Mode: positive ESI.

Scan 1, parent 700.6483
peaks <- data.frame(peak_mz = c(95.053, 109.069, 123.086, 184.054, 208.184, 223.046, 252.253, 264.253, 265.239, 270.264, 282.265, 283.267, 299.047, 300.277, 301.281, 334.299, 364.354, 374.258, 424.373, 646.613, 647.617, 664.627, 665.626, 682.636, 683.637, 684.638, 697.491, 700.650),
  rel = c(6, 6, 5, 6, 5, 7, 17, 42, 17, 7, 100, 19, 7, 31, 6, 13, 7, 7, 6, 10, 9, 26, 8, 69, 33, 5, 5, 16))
Best ion formula, uncertain: C42H86NO6+. This scan alone may not settle the call. Much of the strong signal is not assigned to this ion. Retention time: 443 s.

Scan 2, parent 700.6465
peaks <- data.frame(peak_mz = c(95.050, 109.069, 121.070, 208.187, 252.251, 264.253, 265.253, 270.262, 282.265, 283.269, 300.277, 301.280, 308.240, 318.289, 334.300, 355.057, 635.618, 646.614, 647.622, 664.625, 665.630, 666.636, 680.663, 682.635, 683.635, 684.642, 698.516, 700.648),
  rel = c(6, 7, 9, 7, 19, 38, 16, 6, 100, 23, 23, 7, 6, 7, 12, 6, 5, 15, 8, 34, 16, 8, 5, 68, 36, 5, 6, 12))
Best ion formula, uncertain: C42H86NO6+. This scan alone may not settle the call. Much of the strong signal is not assigned to this ion. Retention time: 440 s.

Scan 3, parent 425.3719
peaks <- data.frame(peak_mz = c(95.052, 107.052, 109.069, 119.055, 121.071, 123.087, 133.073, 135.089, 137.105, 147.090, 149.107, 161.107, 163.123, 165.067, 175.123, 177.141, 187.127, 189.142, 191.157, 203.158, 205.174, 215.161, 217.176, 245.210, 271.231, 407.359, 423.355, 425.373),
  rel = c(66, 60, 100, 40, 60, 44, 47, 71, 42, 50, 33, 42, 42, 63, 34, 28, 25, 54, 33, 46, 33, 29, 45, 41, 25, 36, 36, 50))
Fragments with one fitting formula: 163.123 C10H15N2+, 161.107 C10H13N2+. No confident formula. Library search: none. Retention time: 439 s.

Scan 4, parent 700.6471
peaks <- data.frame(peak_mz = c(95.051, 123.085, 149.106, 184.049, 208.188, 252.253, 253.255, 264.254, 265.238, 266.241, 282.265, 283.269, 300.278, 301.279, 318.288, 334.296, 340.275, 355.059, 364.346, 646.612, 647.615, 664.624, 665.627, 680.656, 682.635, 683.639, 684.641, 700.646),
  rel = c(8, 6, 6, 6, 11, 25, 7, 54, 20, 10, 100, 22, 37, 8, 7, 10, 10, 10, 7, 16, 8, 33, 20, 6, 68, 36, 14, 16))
Best ion formula, uncertain: C42H86NO6+. This scan alone may not settle the call. Much of the strong signal is not assigned to this ion. Retention time: 439 s.

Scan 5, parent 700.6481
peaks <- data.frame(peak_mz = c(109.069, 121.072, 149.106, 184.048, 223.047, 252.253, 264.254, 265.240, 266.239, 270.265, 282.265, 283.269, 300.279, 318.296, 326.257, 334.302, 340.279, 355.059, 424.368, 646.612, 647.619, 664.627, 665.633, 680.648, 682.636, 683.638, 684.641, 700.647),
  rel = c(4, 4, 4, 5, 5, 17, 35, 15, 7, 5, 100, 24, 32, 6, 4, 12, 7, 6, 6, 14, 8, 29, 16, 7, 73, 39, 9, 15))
Best ion formula, uncertain: C42H86NO6+. This scan alone may not settle the call. Retention time: 441 s.

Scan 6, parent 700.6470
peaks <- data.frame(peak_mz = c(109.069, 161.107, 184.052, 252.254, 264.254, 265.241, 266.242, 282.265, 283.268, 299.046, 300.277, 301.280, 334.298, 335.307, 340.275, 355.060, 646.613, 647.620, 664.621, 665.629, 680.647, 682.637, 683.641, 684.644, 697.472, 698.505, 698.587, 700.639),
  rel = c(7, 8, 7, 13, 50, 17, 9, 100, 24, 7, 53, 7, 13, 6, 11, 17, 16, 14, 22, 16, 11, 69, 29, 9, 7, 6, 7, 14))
Best ion formula, uncertain: C42H86NO6+. This scan alone may not settle the call. Much of the strong signal is not assigned to this ion. Retention time: 445 s.

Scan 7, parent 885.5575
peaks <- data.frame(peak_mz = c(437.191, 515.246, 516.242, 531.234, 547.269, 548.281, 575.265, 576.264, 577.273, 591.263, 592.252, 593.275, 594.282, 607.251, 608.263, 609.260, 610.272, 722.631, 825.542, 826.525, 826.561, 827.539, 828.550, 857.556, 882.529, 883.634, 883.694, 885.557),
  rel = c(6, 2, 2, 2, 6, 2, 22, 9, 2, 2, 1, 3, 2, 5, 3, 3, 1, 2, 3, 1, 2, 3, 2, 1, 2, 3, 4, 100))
Best ion formula, uncertain: C55H73N4O6+. This spectrum alone may not be enough to confirm it. Retention time: 443 s.
Peak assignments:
- 885.557 = C55H73N4O6+ precursor
- 857.556 = C54H73N4O5+
- 825.542 = C54H71N3O4+•
- 608.263 = C35H36N4O6+•
- 593.275 = C35H37N4O5+
- 575.265 = C35H35N4O4+
- 548.281 = C36H38NO4+
- 547.269 = C34H35N4O3+
- 437.191 = C33H25O+

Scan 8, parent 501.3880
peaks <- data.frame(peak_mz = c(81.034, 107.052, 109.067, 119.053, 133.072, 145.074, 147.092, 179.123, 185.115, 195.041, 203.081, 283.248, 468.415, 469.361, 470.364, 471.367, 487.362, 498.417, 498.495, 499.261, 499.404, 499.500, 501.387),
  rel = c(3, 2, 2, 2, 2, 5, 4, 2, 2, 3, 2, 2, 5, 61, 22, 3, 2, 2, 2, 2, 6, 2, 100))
Losses from the precursor: CH4O to 469.361. Fragments with one fitting formula: 147.092 C9H11N2+, 81.034 C5H5O+. No confident formula. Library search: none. Retention time: 452 s.

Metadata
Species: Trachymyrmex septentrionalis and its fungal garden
Instrument: impact HD
Study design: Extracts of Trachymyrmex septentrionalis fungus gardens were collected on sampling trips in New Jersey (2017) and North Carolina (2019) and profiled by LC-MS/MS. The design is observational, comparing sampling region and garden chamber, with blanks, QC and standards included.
Material: fungus garden
Latitude and longitude as deposited: 34.69 N, 78.62 W
Extract: dichloromethane:methanol 2:1
Data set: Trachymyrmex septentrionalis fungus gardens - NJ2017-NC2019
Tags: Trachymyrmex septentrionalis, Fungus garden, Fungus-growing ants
